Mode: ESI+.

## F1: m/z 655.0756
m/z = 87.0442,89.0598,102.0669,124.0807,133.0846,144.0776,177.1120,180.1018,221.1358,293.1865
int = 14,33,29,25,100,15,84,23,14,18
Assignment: Fragments with one fitting formula: 89.0598 C4H9O2+, 87.0442 C4H7O2+. No formula scored well. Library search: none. Eluted at 4.8 min.

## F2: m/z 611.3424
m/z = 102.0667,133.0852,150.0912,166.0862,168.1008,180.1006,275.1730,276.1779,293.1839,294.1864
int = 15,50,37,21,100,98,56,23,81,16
label = -,-,C9H12NO+,C9H12NO2+,C9H14NO2+,C10H14NO2+,C16H23N2O2+,-,C16H25N2O3+,-
Assignment: Likely formula C33H46N4O7 ([M+H]+, ion C33H47N4O7+). Likely class: Tetrapyrroles and derivatives. (p = 0.80). Eluted at 4.8 min.

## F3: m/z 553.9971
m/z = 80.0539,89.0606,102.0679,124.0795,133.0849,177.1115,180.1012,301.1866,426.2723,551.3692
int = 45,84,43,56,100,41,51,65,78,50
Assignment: No formula scored well. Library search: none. Eluted at 4.8 min.

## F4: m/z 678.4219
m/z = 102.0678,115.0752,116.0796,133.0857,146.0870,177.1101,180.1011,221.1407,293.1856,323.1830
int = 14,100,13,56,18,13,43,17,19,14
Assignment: Fragments with one fitting formula: 133.0857 C6H13O3+, 115.0752 C6H11O2+. No formula scored well. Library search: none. Eluted at 4.9 min.

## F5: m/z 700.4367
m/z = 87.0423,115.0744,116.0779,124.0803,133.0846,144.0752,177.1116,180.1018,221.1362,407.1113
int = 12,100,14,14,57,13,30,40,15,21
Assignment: Fragments with one fitting formula: 144.0752 C5H10N3O2+. No formula scored well. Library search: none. Eluted at 4.9 min.

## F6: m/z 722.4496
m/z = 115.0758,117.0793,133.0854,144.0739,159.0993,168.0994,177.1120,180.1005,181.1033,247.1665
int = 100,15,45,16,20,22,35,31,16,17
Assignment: Fragments with one fitting formula: 115.0758 C6H11O2+. No formula scored well. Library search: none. Eluted at 4.9 min.

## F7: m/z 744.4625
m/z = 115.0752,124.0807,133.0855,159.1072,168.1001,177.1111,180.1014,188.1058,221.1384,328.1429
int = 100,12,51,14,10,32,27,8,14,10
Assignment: Fragments with one fitting formula: 133.0855 C6H13O3+, 115.0752 C6H11O2+. No formula scored well. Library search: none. Eluted at 4.9 min.

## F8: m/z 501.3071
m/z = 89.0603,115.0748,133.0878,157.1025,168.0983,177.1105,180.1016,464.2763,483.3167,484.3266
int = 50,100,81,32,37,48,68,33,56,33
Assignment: Fragments with one fitting formula: 89.0603 C4H9O2+. No formula scored well. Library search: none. Eluted at 4.9 min.

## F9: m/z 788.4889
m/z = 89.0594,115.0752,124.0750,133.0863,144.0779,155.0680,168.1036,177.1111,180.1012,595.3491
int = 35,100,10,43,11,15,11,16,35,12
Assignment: Fragments with one fitting formula: 133.0863 C6H13O3+, 115.0752 C6H11O2+, 89.0594 C4H9O2+. No formula scored well. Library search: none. Eluted at 4.9 min.

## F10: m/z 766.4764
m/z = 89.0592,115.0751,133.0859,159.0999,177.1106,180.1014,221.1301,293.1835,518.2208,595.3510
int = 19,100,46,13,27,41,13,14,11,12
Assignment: Fragments with one fitting formula: 133.0859 C6H13O3+, 115.0751 C6H11O2+, 89.0592 C4H9O2+. No formula scored well. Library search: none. Eluted at 5.0 min.

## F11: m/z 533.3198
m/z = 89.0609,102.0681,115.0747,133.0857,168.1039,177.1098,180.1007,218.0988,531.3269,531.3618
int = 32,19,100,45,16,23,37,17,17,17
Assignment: Fragments with one fitting formula: 133.0857 C6H13O3+. No formula scored well. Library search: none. Eluted at 5.0 min.

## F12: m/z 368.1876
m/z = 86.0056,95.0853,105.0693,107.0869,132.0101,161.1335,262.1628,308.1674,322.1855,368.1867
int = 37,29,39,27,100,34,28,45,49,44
label = C3H4NS+,C7H11+,C8H9+,-,C4H6NO2S+,-,C16H24NS+,C17H26NO2S+,-,precursor
Assignment: Tentative composition C19H30NO4S+. (p = 0.54). Eluted at 5.0 min.

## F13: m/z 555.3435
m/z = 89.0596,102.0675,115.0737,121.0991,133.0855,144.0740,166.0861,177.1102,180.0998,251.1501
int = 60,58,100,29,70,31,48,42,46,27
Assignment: Fragments with one fitting formula: 89.0596 C4H9O2+. No formula scored well. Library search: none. Eluted at 5.0 min.

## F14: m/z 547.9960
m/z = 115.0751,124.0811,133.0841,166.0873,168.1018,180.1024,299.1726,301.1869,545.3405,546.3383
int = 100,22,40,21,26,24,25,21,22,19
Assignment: Fragments with one fitting formula: 115.0751 C6H11O2+. No formula scored well. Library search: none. Eluted at 5.0 min.

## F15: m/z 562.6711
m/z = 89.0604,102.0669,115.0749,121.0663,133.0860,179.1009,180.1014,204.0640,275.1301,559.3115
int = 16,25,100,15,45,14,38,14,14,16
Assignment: Fragments with one fitting formula: 133.0860 C6H13O3+. No formula scored well. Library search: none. Eluted at 5.0 min.

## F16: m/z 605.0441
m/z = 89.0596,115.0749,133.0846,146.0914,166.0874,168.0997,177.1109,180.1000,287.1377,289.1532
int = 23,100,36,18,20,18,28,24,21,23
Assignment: Fragments with one fitting formula: 146.0914 C5H12N3O2+, 89.0596 C4H9O2+. No formula scored well. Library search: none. Eluted at 5.0 min.

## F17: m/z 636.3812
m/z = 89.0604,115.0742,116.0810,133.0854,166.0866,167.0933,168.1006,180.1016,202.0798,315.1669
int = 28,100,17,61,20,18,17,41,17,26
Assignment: Fragments with one fitting formula: 166.0866 C9H12NO2+, 116.0810 C4H10N3O+. No formula scored well. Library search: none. Eluted at 5.1 min.

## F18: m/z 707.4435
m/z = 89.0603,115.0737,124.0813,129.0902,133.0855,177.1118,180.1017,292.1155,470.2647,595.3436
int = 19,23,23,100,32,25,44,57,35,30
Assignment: Fragments with one fitting formula: 133.0855 C6H13O3+, 89.0603 C4H9O2+. No formula scored well. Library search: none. Eluted at 5.1 min.

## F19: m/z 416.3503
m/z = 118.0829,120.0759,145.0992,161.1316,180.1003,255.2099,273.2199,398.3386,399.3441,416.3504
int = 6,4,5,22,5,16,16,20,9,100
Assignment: [M+H]+ of C27H45NO2; best candidate, uncertain: Tomatidine, CC1CCC2(NC1)OC1CC3C4CCC5CC(O)CCC5(C)C4CCC3(C)C1C2C. Eluted at 5.1 min.

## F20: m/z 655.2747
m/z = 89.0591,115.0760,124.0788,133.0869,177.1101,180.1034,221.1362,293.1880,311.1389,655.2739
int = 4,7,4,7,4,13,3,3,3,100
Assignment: Fragments with one fitting formula: 89.0591 C4H9O2+. No formula scored well. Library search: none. Eluted at 5.1 min.

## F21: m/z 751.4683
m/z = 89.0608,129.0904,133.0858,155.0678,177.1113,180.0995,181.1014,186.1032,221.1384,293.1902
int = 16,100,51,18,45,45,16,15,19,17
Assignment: Fragments with one fitting formula: 133.0858 C6H13O3+. No formula scored well. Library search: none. Eluted at 5.1 min.

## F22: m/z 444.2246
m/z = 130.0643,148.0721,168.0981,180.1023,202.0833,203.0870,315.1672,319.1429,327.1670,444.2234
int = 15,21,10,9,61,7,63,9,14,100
label = C9H8N+,-,C7H15NNaO2+,-,C10H13NNaO2+,-,-,-,C17H24N2NaO3+,precursor
Assignment: Likely formula C25H31N3O3 ([M+Na]+, ion C25H31N3NaO3+). This ion alone may not settle the call. (p = 0.84). Eluted at 5.1 min.

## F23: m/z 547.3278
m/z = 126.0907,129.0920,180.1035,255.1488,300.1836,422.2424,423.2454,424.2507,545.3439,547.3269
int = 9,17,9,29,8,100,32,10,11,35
label = C7H12NO+,-,-,C16H19N2O+,-,C25H32N3O3+,-,-,-,precursor
Assignment: Likely formula C32H42N4O4 ([M+H]+, ion C32H43N4O4+). (p = 0.74). Eluted at 5.2 min.

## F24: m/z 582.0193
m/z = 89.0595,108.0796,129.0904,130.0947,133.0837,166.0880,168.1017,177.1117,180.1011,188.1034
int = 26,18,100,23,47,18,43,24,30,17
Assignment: Fragments with one fitting formula: 108.0796 C7H10N+, 89.0595 C4H9O2+. No formula scored well. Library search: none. Eluted at 5.2 min.

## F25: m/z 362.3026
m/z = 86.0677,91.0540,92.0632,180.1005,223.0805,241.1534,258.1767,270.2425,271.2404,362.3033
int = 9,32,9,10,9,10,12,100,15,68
label = -,C7H7+,-,C10H14NO2+,-,-,-,C16H32NO2+,C20H31+,precursor
Assignment: Tentative composition C23H40NO2+. This scan alone may not settle the call. (p = 0.85). Eluted at 5.2 min.

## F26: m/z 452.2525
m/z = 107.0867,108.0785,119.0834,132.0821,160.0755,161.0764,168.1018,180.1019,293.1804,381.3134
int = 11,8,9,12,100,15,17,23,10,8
label = -,-,-,-,C10H10NO+,-,C9H14NO2+,C10H14NO2+,-,-
Assignment: Likely formula C26H33N3O4 ([M+H]+, ion C26H34N3O4+). (p = 0.74). Eluted at 5.3 min.

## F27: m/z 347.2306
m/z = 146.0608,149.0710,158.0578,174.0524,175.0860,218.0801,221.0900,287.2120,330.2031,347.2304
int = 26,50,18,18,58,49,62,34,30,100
label = -,C8H9N2O+,-,-,C10H11N2O+,C12H12NO3+,C11H13N2O3+,C18H27N2O+,C20H28NO3+,precursor
Assignment: Likely formula C20H30N2O3 ([M+H]+, ion C20H31N2O3+). (p = 0.85). Eluted at 5.3 min.

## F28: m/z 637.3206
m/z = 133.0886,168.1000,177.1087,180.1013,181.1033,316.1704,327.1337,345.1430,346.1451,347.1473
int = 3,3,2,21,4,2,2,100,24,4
label = -,-,-,C10H14NO2+,-,-,-,C18H21N2O5+,-,-
Assignment: Tentative composition C34H45N4O8+. (p = 0.64). Eluted at 5.3 min.

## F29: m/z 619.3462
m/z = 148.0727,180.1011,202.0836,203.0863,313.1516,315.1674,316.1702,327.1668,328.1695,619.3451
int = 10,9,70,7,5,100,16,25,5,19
label = C7H11NNaO+,C10H14NO2+,C10H13NNaO2+,-,-,-,-,-,-,precursor
Assignment: Likely Stercobilinogen, CCC1C(=O)NC(Cc2[nH]c(Cc3[nH]c(CC4NC(=O)C(C)C4CC)c(C)c3CCC(=O)O)c(CCC(=O)O)c2C)C1C (C33H48N4O6, [M+Na]+). (p = 0.76). Eluted at 5.4 min.
Structure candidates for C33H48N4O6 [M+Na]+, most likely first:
  Stercobilinogen, CCC1C(=O)NC(Cc2[nH]c(Cc3[nH]c(CC4NC(=O)C(C)C4CC)c(C)c3CCC(=O)O)c(CCC(=O)O)c2C)C1C: 0.76
  other: 0.24

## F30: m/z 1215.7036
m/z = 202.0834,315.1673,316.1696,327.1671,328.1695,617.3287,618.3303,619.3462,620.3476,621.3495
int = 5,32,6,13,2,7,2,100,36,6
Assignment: Tentative composition C66H96N8NaO12+. Some main peaks are unassigned, so the spectrum may be mixed. Eluted at 5.4 min.

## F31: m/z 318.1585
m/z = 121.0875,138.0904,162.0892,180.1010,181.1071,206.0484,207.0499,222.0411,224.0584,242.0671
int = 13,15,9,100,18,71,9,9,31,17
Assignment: No formula scored well. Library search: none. Eluted at 5.4 min.

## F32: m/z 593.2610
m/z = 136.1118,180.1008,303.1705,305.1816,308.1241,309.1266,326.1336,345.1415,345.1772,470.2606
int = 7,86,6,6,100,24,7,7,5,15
label = C9H14N+,C10H14NO2+,-,C15H26N2NaO3+,C17H19NNaO3+,-,C17H21NNaO4+,-,C17H26N2NaO4+,-
Assignment: Likely Piperine, O=C(C=CC=Cc1ccc2c(c1)OCO2)N1CCCCC1 (C17H19NO3, [2M+Na]+). This ion alone may not settle the call. (p = 0.87). Eluted at 5.6 min.

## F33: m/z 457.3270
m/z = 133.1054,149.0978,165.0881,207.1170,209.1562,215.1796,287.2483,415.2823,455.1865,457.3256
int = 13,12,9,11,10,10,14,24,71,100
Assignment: No formula scored well. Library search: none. Eluted at 5.6 min.

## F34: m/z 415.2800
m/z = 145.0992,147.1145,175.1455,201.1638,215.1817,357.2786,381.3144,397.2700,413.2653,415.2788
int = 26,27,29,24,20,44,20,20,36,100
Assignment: Ion formula C24H40NaO4+; adduct and structure open. Possibly formed in the source. Eluted at 5.6 min.

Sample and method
Source: Homo sapiens
Acquired on: maXis (Bruker Daltonics maXis series)
Preparation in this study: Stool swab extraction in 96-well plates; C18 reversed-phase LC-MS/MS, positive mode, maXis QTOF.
Dose: dilution factor 10
Material: human stool
Project: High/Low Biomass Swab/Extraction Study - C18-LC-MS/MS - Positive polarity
